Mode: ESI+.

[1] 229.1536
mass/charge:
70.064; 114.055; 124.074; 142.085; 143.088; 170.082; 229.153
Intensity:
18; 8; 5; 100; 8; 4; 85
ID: [M]+ of C11H21N2O3; best candidate, uncertain: Tmap, CC(C(=O)N1CCCC1C(=O)[O-])[N+](C)(C)C. Elutes at 0.3 min.
Peaks:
  229.153 = C11H21N2O3+ precursor
  142.085 = C7H12NO2+ (C4H9NO lost)
  124.074 = C7H10NO+
  114.055 = C5H8NO2+
  70.064 = C4H8N+
Candidates, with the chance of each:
  Tmap, CC(C(=O)N1CCCC1C(=O)[O-])[N+](C)(C)C as [M]+: 0.68
  C[N+](C)(C)CCC(=O)N1CCCC1C(=O)O as [M]+ (in silico): 0.03
  other: 0.29

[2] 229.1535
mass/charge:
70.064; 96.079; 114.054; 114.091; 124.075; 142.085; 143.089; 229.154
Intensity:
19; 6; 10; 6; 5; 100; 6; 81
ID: [M]+ of C11H21N2O3; best candidate, uncertain: Tmap, CC(C(=O)N1CCCC1C(=O)[O-])[N+](C)(C)C. Elutes at 0.4 min.
Peaks:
  229.154 = C11H21N2O3+ precursor
  142.085 = C7H12NO2+ (C4H9NO lost)
  124.075 = C7H10NO+
  114.091 = C6H12NO+
  114.054 = C5H8NO2+
  96.079 = C6H10N+
  70.064 = C4H8N+
Candidates, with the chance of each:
  Tmap, CC(C(=O)N1CCCC1C(=O)[O-])[N+](C)(C)C as [M]+: 0.69
  C[N+](C)(C)CCC(=O)N1CCCC1C(=O)O as [M]+ (in silico): 0.03
  other: 0.28

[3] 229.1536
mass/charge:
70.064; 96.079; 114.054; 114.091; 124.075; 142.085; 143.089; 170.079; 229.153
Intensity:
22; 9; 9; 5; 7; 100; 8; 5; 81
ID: [M]+ of C11H21N2O3; best candidate, uncertain: Tmap, CC(C(=O)N1CCCC1C(=O)[O-])[N+](C)(C)C. Elutes at 0.4 min.
Peaks:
  229.153 = C11H21N2O3+ precursor
  170.079 = C8H12NO3+ (C3H9N lost)
  142.085 = C7H12NO2+ (C4H9NO lost)
  124.075 = C7H10NO+
  114.091 = C6H12NO+
  114.054 = C5H8NO2+
  96.079 = C6H10N+
  70.064 = C4H8N+
Candidates, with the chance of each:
  Tmap, CC(C(=O)N1CCCC1C(=O)[O-])[N+](C)(C)C as [M]+: 0.68
  C[N+](C)(C)CCC(=O)N1CCCC1C(=O)O as [M]+ (in silico): 0.03
  other: 0.29

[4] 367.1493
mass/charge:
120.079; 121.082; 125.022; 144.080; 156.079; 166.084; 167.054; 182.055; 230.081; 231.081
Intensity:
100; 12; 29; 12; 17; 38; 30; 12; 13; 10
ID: Tentatively Tryptophan 2-C-mannoside, NC(Cc1c(C2OC(CO)C(O)C(O)C2O)[nH]c2ccccc12)C(=O)O or a related isomer (C17H22N2O7, [M+H]+). This scan alone may not settle the call. Elutes at 0.5 min.
Peaks:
  167.054 = C5H11O6+
  166.084 = C9H12NO2+
  156.079 = C11H10N+
  144.080 = C10H10N+
  125.022 = C6H5O3+
  120.079 = C8H10N+
Candidates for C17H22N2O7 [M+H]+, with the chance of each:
  Tryptophan 2-C-mannoside, NC(Cc1c(C2OC(CO)C(O)C(O)C2O)[nH]c2ccccc12)C(=O)O: 0.41
  O=C(O)C1Cc2c([nH]c3ccccc23)C(C(O)C(O)C(O)C(O)CO)N1: 0.07
  1-beta-D-Glucopyranosyl-L-tryptophan, NC(Cc1cn(C2OC(CO)C(O)C(O)C2O)c2ccccc12)C(=O)O: 0.07
  other: 0.45

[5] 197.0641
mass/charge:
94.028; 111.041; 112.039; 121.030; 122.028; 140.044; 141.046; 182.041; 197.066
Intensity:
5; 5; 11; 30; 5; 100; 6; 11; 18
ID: Tentatively 1,7-dimethyluric acid, Cn1c(=O)[nH]c2[nH]c(=O)n(C)c2c1=O or a related isomer (C7H8N4O3, [M+H]+). Elutes at 0.8 min.
Peaks:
  197.066 = C7H9N4O3+ precursor
  140.044 = C5H6N3O2+ (C2H3NO lost)
  112.039 = C5H6NO2+ (C2H3N3O lost)
  94.028 = C5H4NO+
Candidates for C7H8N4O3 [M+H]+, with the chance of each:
  1,7-dimethyluric acid, Cn1c(=O)[nH]c2[nH]c(=O)n(C)c2c1=O: 0.32
  1,9-dimethyluric acid, Cn1c(=O)[nH]c2c([nH]c(=O)n2C)c1=O: 0.05
  other: 0.63

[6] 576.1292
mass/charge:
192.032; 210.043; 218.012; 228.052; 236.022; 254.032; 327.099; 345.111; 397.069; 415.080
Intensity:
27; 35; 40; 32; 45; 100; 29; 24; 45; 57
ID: Candidate ion formulas, none certain: C30H26NO9S+ (score 0.16, explains 100%). Elutes at 1.5 min.

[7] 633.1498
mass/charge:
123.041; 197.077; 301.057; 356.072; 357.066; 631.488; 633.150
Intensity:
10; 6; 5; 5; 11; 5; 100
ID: Reads as siloxane background ion. This scan alone may not settle the call. Elutes at 8.8 min.

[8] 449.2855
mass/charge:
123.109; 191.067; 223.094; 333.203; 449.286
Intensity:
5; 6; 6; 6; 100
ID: Ion C24H42NaO6+, likely [M+Na]+ of C24H42O6; structure open. This ion alone may not settle the call. Elutes at 9.8 min.
Peaks:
  449.286 = C24H42NaO6+ precursor
  333.203 = C18H30NaO4+

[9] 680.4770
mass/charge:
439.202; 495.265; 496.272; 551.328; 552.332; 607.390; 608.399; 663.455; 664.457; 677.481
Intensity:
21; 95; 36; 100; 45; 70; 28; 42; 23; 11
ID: Likely Tris(2,4-di-tert-butylphenyl)phosphate, CC(C)(C)c1ccc(OP(=O)(Oc2ccc(C(C)(C)C)cc2C(C)(C)C)Oc2ccc(C(C)(C)C)cc2C(C)(C)C)c(C(C)(C)C)c1 (C42H63O4P, [M+NH4]+). Class: Organic phosphoric acids and derivatives. Elutes at 11.0 min.
Peaks:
  607.390 = C38H56O4P+ (C4H11N lost)
  551.328 = C34H48O4P+
  495.265 = C30H40O4P+
  439.202 = C26H32O4P+
Candidates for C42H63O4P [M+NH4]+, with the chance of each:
  Tris(2,4-di-tert-butylphenyl)phosphate, CC(C)(C)c1ccc(OP(=O)(Oc2ccc(C(C)(C)C)cc2C(C)(C)C)Oc2ccc(C(C)(C)C)cc2C(C)(C)C)c(C(C)(C)C)c1: 0.78
  other: 0.22

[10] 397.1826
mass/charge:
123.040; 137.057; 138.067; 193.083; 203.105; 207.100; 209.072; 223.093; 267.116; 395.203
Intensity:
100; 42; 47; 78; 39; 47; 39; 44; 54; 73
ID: Tentative composition C20H29O8+. This scan alone may not settle the call. Elutes at 11.5 min.
Peaks:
  223.093 = C12H15O4+
  207.100 = C12H15O3+
  203.105 = C13H15O2+
  193.083 = C11H13O3+
  137.057 = C8H9O2+
Candidates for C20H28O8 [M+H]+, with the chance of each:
  COC(=O)C=CC(=O)OC1OC2OC3(C)CCC4C(C)CCC(C1C)C24OO3: 0.34
  other: 0.66

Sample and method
Sample origin: Homo sapiens
Mass spectrometer: maXis
Material: urine
Treatment: shipping simulation
Project: Urine Storage Study 5.16.22
Tags: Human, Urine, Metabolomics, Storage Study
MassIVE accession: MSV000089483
